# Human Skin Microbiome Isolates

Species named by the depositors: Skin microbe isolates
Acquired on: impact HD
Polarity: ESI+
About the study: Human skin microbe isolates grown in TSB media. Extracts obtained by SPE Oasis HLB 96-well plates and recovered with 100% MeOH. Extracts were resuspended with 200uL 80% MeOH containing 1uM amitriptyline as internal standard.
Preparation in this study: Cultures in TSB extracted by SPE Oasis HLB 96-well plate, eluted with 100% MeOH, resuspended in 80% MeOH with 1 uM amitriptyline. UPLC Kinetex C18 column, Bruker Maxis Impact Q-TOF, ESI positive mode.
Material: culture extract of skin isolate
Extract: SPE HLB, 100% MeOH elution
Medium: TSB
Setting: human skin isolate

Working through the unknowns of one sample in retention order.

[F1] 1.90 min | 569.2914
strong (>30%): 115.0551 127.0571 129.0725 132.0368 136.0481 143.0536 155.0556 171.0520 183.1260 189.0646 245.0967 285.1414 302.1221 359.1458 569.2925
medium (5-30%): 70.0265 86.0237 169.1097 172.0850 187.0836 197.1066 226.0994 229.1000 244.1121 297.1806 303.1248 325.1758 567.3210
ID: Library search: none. No formula scored well. Low-mass fragments fit 86.0237 C3H4NO2+.

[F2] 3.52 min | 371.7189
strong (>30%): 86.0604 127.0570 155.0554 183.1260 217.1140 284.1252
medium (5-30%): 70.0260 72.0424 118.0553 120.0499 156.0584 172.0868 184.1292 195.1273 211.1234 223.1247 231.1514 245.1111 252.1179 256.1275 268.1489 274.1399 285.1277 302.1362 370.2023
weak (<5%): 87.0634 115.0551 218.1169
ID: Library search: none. No formula scored well. Low-mass fragments fit 86.0604 C4H8NO+.

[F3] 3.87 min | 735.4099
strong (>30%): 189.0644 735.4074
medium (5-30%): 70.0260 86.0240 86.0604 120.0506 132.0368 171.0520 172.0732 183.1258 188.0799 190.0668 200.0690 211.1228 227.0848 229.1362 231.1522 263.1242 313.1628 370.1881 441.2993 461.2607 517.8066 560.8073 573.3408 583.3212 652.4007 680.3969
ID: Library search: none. No formula scored well. Low-mass fragments fit 86.0604 C4H8NO+, 86.0240 C3H4NO2+.

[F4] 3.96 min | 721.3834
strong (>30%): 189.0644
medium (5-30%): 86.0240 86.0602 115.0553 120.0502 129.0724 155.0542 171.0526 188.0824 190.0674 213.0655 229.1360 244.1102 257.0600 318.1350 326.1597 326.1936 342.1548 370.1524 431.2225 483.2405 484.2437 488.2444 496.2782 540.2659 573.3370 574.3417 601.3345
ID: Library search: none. No formula scored well. Low-mass fragments fit 86.0602 C4H8NO+, 86.0240 C3H4NO2+.

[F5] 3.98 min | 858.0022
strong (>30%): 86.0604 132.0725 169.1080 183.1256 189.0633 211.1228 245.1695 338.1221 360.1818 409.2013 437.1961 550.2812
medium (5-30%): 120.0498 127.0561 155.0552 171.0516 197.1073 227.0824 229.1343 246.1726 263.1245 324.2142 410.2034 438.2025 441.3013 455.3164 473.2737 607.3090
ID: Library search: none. No formula scored well. Low-mass fragments fit 169.1080 C7H13N4O+, 86.0604 C4H8NO+.

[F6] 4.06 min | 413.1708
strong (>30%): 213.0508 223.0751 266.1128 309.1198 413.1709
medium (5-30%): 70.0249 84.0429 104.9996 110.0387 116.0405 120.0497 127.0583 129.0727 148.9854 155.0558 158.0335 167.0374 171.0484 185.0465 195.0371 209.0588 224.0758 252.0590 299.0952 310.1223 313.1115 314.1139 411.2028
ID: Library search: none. Ranked ion formulas (unconfirmed): C14H29N4O8S+ (78% of fragment height).

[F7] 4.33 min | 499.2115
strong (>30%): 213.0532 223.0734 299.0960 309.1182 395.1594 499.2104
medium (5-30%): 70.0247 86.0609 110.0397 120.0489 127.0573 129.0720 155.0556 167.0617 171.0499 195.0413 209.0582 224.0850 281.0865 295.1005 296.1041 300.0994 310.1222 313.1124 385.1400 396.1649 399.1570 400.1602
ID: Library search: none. No formula scored well.

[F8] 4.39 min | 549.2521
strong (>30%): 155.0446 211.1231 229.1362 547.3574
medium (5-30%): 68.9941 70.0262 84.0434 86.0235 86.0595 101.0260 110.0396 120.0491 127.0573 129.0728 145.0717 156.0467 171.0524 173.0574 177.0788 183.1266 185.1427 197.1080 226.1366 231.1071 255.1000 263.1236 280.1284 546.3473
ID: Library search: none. No formula scored well. Low-mass fragments fit 155.0446 C6H7N2O3+, 86.0595 C4H8NO+, 86.0235 C3H4NO2+.
